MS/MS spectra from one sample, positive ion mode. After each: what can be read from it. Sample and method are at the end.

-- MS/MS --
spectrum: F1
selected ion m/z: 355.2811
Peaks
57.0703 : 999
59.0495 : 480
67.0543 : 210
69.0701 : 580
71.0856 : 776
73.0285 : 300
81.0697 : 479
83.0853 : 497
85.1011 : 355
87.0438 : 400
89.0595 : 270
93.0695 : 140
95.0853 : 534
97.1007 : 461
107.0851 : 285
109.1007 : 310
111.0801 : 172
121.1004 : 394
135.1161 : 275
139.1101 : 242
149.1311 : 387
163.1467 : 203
Ion C21H39O4+, likely [M+H]+ of C21H38O4; structure open. (p = 0.80). Retention time: 17.4 min.
Peaks:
57.0703: C4H9+
59.0495: C3H7O+
67.0543: C5H7+
69.0701: C5H9+
71.0856: C5H11+
73.0285: C3H5O2+
81.0697: C6H9+
83.0853: C6H11+
85.1011: C6H13+
87.0438: C4H7O2+
93.0695: C7H9+
95.0853: C7H11+
97.1007: C7H13+
107.0851: C8H11+
109.1007: C8H13+
111.0801: C7H11O+
121.1004: C9H13+
135.1161: C10H15+
139.1101: C9H15O+
149.1311: C11H17+
163.1467: C12H19+ (loss of C9H20O4)

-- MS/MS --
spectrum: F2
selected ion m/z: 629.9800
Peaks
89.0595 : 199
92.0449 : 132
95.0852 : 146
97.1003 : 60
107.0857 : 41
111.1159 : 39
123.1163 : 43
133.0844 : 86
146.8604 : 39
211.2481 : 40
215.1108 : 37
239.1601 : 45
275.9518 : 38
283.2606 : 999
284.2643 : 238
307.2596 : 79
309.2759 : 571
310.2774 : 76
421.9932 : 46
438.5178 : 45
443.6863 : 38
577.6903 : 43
Fragments with one fitting formula: 97.1003 C7H13+, 95.0852 C7H11+, 89.0595 C4H9O2+. Possible markers: 89.0595 (polyethylene glycol unit). Retention time: 17.6 min.

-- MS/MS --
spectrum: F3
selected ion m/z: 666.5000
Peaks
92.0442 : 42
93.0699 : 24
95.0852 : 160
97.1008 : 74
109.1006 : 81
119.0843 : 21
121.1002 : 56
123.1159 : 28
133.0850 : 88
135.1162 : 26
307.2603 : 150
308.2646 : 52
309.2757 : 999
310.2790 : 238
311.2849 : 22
Fragments with one fitting formula: 133.0850 C6H13O3+, 121.1002 C9H13+, 109.1006 C8H13+, 97.1008 C7H13+, 95.0852 C7H11+. Retention time: 17.8 min.

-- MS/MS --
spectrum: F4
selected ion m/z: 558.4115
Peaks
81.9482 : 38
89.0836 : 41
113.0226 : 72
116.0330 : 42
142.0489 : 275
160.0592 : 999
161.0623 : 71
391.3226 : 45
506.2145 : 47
Ranked ion formulas (unconfirmed): C34H56NO5+, score 0.74. If C34H56NO5+: peaks explained: 160.0592 C6H10NO4+, 142.0489 C6H8NO3+, 116.0330 C4H6NO3+, 113.0226 C5H5O3+. Retention time: 17.5 min.

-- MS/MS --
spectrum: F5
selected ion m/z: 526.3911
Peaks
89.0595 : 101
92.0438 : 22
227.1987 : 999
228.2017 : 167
Tentatively CCCCCCCCCCCC(=O)OCCOCCOCCOCCOCCOCCOCCO or a related isomer (C26H52O9, [M+NH4]+). (p = 0.67). Retention time: 18.0 min.
Peaks:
89.0595: C4H9O2+
227.1987: C14H27O2+
Possible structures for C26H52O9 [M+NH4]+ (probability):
CCCCCCCCCCCC(=O)OCCOCCOCCOCCOCCOCCOCCO 0.67
something else 0.33

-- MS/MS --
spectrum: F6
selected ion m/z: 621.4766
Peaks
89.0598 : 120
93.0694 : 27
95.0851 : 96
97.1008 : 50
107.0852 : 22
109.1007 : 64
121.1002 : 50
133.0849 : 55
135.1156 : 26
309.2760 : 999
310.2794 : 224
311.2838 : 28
Fragments with one fitting formula: 133.0849 C6H13O3+, 121.1002 C9H13+, 109.1007 C8H13+, 95.0851 C7H11+, 89.0598 C4H9O2+. Retention time: 17.6 min.

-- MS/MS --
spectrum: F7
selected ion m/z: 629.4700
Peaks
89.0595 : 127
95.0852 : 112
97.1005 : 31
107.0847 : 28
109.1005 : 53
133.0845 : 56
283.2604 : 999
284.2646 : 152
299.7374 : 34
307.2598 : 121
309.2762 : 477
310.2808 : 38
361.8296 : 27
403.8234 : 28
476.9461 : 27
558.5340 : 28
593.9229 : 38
Fragments with one fitting formula: 109.1005 C8H13+, 95.0852 C7H11+, 89.0595 C4H9O2+. Retention time: 17.8 min.

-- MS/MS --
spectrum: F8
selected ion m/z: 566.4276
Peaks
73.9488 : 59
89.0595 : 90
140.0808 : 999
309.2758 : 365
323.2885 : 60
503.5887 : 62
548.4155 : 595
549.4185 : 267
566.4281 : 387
Fragments with one fitting formula: 140.0808 C6H10N3O+, 89.0595 C4H9O2+. Retention time: 17.6 min.

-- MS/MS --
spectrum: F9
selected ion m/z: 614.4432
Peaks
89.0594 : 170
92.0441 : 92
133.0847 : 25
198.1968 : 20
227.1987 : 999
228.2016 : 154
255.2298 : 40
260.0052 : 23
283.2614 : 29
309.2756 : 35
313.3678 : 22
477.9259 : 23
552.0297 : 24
Tentatively CCCCCCCCCCCC(=O)OCCOCCOCCOCCOCCOCCOCCOCCOCCO or a related isomer (C30H60O11, [M+NH4]+). Class: Fatty Acyls. (p = 0.66). Retention time: 17.8 min.
Peaks:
89.0594: C4H9O2+
227.1987: C14H27O2+
255.2298: C16H31O2+
Possible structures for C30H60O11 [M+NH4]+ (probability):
CCCCCCCCCCCC(=O)OCCOCCOCCOCCOCCOCCOCCOCCOCCO 0.66
something else 0.34

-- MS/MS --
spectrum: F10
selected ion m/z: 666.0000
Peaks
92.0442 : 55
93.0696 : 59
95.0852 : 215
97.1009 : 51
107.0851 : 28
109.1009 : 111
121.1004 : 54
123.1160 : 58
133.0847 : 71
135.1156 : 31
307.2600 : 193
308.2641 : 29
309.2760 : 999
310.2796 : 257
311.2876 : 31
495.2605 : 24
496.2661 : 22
Fragments with one fitting formula: 123.1160 C9H15+, 121.1004 C9H13+, 109.1009 C8H13+, 97.1009 C7H13+, 95.0852 C7H11+, 93.0696 C7H9+. Retention time: 17.7 min.

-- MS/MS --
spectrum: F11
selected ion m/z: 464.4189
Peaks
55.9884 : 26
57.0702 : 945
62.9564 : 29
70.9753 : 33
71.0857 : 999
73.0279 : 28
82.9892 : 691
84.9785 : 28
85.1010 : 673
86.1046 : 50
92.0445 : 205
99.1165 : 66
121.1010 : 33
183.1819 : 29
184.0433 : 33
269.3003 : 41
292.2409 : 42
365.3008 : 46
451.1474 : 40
Fragments with one fitting formula: 99.1165 C7H15+, 85.1010 C6H13+, 71.0857 C5H11+, 57.0702 C4H9+. Retention time: 17.4 min.

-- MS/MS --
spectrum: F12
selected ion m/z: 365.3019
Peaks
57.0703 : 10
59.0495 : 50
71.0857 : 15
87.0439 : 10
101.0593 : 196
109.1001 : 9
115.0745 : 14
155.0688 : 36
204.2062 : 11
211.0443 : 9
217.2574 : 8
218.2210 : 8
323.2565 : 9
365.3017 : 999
Ranked ion formulas (unconfirmed): C23H41O3+, score 0.78. If C23H41O3+: main product ions: 323.2565 C20H35O3+, 155.0688 C8H11O3+, 115.0745 C6H11O2+, 109.1001 C8H13+, 101.0593 C5H9O2+, 87.0439 C4H7O2+, 71.0857 C5H11+, 59.0495 C3H7O+, 57.0703 C4H9+. Retention time: 17.5 min.

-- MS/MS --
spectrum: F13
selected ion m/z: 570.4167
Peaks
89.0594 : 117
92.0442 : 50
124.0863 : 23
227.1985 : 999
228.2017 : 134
[M+NH4]+ of C28H56O10; probably CCCCCCCCCCCC(=O)OCCOCCOCCOCCOCCOCCOCCOCCO or a near isomer. Class: Fatty Acyls. (p = 0.76). Retention time: 17.9 min.
Peaks:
89.0594: C4H9O2+
227.1985: C14H27O2+
Possible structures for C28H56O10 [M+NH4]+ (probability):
CCCCCCCCCCCC(=O)OCCOCCOCCOCCOCCOCCOCCOCCO 0.76
something else 0.24

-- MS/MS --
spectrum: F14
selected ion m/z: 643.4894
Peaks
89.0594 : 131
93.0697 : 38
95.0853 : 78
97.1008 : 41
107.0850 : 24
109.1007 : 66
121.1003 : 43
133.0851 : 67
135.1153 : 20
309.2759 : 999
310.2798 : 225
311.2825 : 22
Fragments with one fitting formula: 133.0851 C6H13O3+, 109.1007 C8H13+, 95.0853 C7H11+, 89.0594 C4H9O2+. Retention time: 17.5 min.

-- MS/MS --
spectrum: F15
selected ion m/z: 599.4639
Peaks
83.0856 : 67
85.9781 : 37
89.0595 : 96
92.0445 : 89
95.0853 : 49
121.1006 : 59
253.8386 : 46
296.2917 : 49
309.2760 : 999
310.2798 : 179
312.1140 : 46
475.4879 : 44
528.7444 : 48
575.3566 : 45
Fragments with one fitting formula: 121.1006 C9H13+, 89.0595 C4H9O2+, 83.0856 C6H11+. Retention time: 17.6 min.

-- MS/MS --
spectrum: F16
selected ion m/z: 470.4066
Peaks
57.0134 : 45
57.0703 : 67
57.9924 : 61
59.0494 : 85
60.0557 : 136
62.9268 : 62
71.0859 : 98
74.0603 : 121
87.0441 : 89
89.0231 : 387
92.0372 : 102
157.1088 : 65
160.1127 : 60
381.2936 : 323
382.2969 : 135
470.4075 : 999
Fragments with one fitting formula: 89.0231 C3H5O3+, 87.0441 C4H7O2+, 74.0603 C3H8NO+, 59.0494 C3H7O+. Retention time: 17.6 min.

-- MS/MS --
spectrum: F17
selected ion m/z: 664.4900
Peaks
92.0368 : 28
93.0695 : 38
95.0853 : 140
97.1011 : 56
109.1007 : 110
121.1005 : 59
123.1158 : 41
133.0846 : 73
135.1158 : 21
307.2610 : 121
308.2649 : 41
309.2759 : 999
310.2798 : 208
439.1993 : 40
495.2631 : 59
Fragments with one fitting formula: 121.1005 C9H13+, 109.1007 C8H13+, 97.1011 C7H13+, 95.0853 C7H11+. Retention time: 17.5 min.

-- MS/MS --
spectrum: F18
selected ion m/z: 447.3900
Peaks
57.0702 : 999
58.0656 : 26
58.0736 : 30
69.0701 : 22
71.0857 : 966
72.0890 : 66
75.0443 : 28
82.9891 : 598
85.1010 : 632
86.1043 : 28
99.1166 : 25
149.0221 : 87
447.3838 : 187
Fragments with one fitting formula: 85.1010 C6H13+, 71.0857 C5H11+, 57.0702 C4H9+. Ranked ion formulas (unconfirmed): C28H51N2O2+, score 0.46. Retention time: 17.7 min.

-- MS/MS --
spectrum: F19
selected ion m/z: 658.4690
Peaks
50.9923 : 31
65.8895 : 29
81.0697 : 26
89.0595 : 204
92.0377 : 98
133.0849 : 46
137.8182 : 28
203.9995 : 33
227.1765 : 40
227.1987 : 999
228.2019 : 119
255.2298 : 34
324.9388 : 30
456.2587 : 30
Tentatively CCCCCCCCCCCC(=O)OCCOCCOCCOCCOCCOCCOCCOCCOCCOCCO or a related isomer (C32H64O12, [M+NH4]+). Class: Fatty Acyls. (p = 0.66). Retention time: 17.7 min.
Peaks:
89.0595: C4H9O2+
133.0849: C6H13O3+
227.1987: C14H27O2+
Possible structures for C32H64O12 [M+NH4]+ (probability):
CCCCCCCCCCCC(=O)OCCOCCOCCOCCOCCOCCOCCOCCOCCOCCO 0.66
something else 0.34

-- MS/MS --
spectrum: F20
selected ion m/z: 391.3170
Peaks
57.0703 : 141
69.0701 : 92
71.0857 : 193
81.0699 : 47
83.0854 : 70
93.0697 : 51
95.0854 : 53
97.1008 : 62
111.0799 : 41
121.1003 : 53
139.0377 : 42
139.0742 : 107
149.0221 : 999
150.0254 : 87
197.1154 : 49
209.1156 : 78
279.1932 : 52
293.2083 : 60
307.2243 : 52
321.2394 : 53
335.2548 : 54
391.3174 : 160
The ion is C25H43O3+. Retention time: 17.9 min.

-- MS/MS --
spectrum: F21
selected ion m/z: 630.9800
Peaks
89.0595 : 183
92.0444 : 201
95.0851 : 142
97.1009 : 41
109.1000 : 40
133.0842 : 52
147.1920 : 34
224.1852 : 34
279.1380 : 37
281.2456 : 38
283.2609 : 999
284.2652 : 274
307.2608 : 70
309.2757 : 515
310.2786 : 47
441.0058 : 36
Fragments with one fitting formula: 95.0851 C7H11+, 89.0595 C4H9O2+. Possible markers: 89.0595 (polyethylene glycol unit). Retention time: 17.8 min.

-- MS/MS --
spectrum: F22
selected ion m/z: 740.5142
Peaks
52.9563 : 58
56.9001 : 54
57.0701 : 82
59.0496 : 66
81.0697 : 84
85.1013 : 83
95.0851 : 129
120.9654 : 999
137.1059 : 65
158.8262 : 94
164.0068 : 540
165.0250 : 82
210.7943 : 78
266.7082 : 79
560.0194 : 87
The ion is C39H76NNaO8P+. Another ion of the same compound would help confirm this. Some main peaks are unassigned, so the spectrum may be mixed. Retention time: 17.8 min.

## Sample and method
Organism: Theonella swinhoei
Instrument: Q Exactive
Strain: yellow chemotype
Material: whole sponge extract
Study: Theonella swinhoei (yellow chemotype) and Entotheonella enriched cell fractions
